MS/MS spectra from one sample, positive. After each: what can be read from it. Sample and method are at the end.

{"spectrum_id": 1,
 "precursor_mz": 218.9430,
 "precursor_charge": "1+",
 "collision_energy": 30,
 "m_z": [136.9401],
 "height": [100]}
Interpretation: Reads as inorganic or metal-containing ion. Estimated probability 0.80. Eluted at 23 s.

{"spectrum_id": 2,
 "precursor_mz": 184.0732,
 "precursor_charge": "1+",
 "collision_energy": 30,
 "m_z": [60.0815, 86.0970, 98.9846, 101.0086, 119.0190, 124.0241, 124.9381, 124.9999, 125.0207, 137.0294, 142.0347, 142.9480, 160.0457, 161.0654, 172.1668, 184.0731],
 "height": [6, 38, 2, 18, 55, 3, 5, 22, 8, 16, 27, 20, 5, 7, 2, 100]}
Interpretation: Ion formula C5H15NO4P+; adduct and structure open. The spectrum may be mixed. Eluted at 23 s.

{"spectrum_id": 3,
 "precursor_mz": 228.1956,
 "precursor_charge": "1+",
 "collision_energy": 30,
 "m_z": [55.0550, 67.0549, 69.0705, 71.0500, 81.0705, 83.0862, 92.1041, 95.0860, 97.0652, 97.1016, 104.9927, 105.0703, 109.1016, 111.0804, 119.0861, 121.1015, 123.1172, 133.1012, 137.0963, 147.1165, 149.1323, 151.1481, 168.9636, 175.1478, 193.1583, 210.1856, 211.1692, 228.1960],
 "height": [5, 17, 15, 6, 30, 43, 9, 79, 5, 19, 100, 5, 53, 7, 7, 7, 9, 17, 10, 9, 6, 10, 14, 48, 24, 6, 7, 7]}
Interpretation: Ion formula C13H26NO2+; adduct and structure open. Likely class: Fatty Acyls. Estimated probability 1.00. Eluted at 24 s.
Fragment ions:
- m/z 228.1960 precursor
- m/z 211.1692 C13H23O2+ loss of NH3
- m/z 210.1856 C13H24NO+ loss of H2O
- m/z 193.1583 C13H21O+ loss of H2O + NH3
- m/z 175.1478 C13H19+ loss of 2 H2O + NH3
- m/z 151.1481 C11H19+ loss of C2H7NO2
- m/z 149.1323 C11H17+ loss of C2H9NO2
- m/z 147.1165 C11H15+ loss of C2H11NO2
- m/z 133.1012 C10H13+ loss of C3H13NO2
- m/z 123.1172 C9H15+ loss of C4H11NO2
- m/z 121.1015 C9H13+ loss of C4H13NO2
- m/z 119.0861 C9H11+ loss of C4H15NO2
- m/z 111.0804 C7H11O+ loss of C6H15NO
- m/z 109.1016 C8H13+ loss of C5H13NO2
- m/z 105.0703 C8H9+ loss of C5H17NO2
- m/z 97.1016 C7H13+ loss of C6H13NO2
- m/z 97.0652 C6H9O+ loss of C7H17NO
- m/z 95.0860 C7H11+ loss of C6H15NO2
- m/z 83.0862 C6H11+ loss of C7H15NO2
- m/z 81.0705 C6H9+ loss of C7H17NO2
- m/z 71.0500 C4H7O+ loss of C9H19NO
- m/z 69.0705 C5H9+ loss of C8H17NO2
- m/z 67.0549 C5H7+ loss of C8H19NO2
- m/z 55.0550 C4H7+ loss of C9H19NO2

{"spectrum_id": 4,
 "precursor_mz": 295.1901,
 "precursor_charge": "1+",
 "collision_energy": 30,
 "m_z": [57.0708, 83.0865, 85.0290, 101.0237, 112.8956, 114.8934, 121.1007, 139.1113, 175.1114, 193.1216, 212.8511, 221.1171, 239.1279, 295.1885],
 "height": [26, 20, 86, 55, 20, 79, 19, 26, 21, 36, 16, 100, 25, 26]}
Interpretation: C17H27O4+; most likely C17H26O4 as [M+H]+. No structure assigned. Estimated probability 0.75. Eluted at 24 s.
Fragment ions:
- m/z 295.1885 precursor
- m/z 239.1279 C13H19O4+ loss of C4H8
- m/z 221.1171 C13H17O3+ loss of C4H10O
- m/z 175.1114 C12H15O+ loss of C5H12O3
- m/z 139.1113 C9H15O+ loss of C8H12O3
- m/z 121.1007 C9H13+ loss of C8H14O4
- m/z 101.0237 C4H5O3+ loss of C13H22O
- m/z 85.0290 C4H5O2+
- m/z 83.0865 C6H11+
- m/z 57.0708 C4H9+

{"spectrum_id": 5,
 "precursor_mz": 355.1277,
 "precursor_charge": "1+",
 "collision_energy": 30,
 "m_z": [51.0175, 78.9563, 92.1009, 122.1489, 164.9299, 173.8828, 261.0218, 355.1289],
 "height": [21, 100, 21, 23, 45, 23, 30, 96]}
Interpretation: Tentative composition C17H25KNaO4+. This ion alone may not settle the call. Much of the strong signal is not assigned to this ion. Eluted at 25 s.

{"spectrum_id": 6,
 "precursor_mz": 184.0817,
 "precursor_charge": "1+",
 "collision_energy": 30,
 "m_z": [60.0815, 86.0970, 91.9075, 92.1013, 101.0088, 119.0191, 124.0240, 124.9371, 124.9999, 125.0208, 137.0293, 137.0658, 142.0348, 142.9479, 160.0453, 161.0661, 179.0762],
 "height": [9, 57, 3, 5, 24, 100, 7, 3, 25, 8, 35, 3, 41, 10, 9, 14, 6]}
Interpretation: Mass differences fit C3H6 to 142.0348. The spectrum may be mixed. Eluted at 26 s.

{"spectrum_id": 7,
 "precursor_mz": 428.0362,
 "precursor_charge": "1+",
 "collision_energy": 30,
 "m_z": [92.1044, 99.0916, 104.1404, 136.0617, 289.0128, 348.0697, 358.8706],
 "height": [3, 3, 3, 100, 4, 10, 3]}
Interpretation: Likely Adenosine 5'-diphosphate, Nc1ncnc2c1ncn2C1OC(COP(=O)(O)OP(=O)(O)O)C(O)C1O or a close isomer (C10H15N5O10P2, [M+H]+). Likely class: Purine nucleotides. Estimated probability 0.80. Eluted at 26 s.
Structure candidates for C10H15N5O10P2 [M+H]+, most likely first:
- Adenosine 5'-diphosphate, Nc1ncnc2c1ncn2C1OC(COP(=O)(O)OP(=O)(O)O)C(O)C1O (50%)
- Adenosine 3',5'-diphosphate, Nc1ncnc2c1ncn2C1OC(COP(=O)(O)O)C(OP(=O)(O)O)C1O (5%)
- Nc1ncnc2c1ncn2C1OC(COP(=O)(O)O)C(O)(P(=O)(O)O)C1O (3%)
- not listed (42%)

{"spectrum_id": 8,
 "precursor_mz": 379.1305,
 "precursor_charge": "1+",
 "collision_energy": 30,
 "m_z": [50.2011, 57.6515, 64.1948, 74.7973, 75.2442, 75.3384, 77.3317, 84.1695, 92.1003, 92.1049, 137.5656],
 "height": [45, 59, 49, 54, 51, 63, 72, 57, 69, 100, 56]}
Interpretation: Ion formula C21H24KO4+; adduct and structure open. This ion alone may not settle the call. Much of the strong signal is not assigned to this ion. The spectrum may be mixed. Eluted at 26 s.

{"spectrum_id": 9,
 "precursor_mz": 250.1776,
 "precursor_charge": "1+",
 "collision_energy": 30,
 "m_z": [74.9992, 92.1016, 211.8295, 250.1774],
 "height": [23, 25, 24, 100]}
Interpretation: Ion formula C13H25NNaO2+; adduct and structure open. This ion alone may not settle the call. Eluted at 26 s.

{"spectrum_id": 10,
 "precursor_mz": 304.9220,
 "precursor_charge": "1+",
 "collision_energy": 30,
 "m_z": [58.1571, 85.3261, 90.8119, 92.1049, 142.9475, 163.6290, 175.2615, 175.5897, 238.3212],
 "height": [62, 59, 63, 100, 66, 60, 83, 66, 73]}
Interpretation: Ion formula C3H8KO10P2+; adduct and structure open. This ion alone may not settle the call. Much of the strong signal is not assigned to this ion. Eluted at 27 s.

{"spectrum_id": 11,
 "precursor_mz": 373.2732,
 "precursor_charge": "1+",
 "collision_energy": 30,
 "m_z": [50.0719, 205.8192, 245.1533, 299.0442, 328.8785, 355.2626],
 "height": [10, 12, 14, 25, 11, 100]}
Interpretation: Tentative composition C24H37O3+. Eluted at 27 s.

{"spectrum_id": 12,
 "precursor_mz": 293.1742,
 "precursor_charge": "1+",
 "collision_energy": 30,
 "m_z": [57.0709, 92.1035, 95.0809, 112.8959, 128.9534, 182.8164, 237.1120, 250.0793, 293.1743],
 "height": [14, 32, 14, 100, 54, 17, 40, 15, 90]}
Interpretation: Tentative composition C17H25O4+. This ion alone may not settle the call. Much of the strong signal is not assigned to this ion. The spectrum may be mixed. Eluted at 27 s.

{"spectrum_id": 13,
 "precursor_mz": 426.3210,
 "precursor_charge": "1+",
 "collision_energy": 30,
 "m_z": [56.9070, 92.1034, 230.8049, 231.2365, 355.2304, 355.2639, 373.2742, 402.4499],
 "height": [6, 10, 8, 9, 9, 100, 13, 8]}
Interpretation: [M+NH4]+ of C24H40O5; best candidate, uncertain: cholic acid, CC(CCC(=O)O)C1CCC2C3C(O)CC4CC(O)CCC4(C)C3CC(O)C12C. Likely class: Steroids and steroid derivatives. This scan alone may not settle the call. Estimated probability 0.60. Eluted at 28 s.
Structure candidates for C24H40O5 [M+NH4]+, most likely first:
- cholic acid, CC(CCC(=O)O)C1CCC2C3C(O)CC4CC(O)CCC4(C)C3CC(O)C12C (60%)
- avicholic acid, CC(CCC(=O)O)C1C(O)CC2C3C(O)CC4CC(O)CCC4(C)C3CCC21C (4%)
- not listed (36%)
Fragment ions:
- m/z 373.2742 C24H37O3+ loss of 2 H2O + NH3
- m/z 355.2639 C24H35O2+ loss of H9NO3

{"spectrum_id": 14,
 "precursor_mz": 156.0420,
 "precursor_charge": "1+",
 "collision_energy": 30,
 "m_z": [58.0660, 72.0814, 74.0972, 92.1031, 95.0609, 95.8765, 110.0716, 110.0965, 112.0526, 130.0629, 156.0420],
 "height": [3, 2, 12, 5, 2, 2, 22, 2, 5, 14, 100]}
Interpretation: Tentative composition C3H11NO4P+. The call may need more than this one scan. Eluted at 29 s.

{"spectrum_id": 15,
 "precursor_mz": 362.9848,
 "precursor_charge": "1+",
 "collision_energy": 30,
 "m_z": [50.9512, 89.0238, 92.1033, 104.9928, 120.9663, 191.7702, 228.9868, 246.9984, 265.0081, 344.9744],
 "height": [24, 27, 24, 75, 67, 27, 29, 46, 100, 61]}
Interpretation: Tentative composition C6H14NaO12P2+. This scan alone may not settle the call. Eluted at 30 s.

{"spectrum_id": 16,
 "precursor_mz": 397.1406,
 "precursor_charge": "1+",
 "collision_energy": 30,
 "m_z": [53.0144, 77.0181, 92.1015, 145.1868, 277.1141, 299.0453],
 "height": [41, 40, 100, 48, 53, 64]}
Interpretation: Ion formula C21H26KO5+; adduct and structure open. This ion alone may not settle the call. Much of the strong signal is not assigned to this ion. Eluted at 30 s.

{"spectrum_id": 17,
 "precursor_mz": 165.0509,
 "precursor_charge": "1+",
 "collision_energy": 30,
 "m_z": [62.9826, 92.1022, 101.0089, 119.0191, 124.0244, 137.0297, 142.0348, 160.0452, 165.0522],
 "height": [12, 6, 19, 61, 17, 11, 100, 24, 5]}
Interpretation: Likely magnesium adduct ion: MgC6H9N2O2+. Estimated probability 0.94. The spectrum may be mixed. Eluted at 31 s.

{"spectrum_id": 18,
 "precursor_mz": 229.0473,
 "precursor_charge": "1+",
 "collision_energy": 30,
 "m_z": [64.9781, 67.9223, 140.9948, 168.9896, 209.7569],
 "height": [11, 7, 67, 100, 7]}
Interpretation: Tentative composition C6H14O7P+. This scan alone may not settle the call. Estimated probability 0.80. The spectrum may be mixed. Eluted at 31 s.
Fragment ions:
- m/z 168.9896 C3H6O6P+ loss of C3H8O
- m/z 140.9948 C2H6O5P+ loss of C4H8O2

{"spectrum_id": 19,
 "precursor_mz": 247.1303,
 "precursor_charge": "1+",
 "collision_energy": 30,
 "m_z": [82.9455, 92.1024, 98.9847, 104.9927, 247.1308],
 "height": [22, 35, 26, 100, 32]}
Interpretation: Tentative composition C13H20NaO3+. Much of the strong signal is not assigned to this ion. The spectrum may be mixed. Eluted at 32 s.

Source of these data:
Species: Homo sapiens
Instrument: Thermo Q Exactive Orbitrap
Study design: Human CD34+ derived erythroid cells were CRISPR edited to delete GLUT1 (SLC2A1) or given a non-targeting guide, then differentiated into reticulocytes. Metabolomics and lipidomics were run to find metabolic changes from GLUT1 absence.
Method: lipidomics, positive mode
Material: cultured CD34+-derived reticulocytes
Extract: MeOH:MeCN:H2O (5:3:2)
Project: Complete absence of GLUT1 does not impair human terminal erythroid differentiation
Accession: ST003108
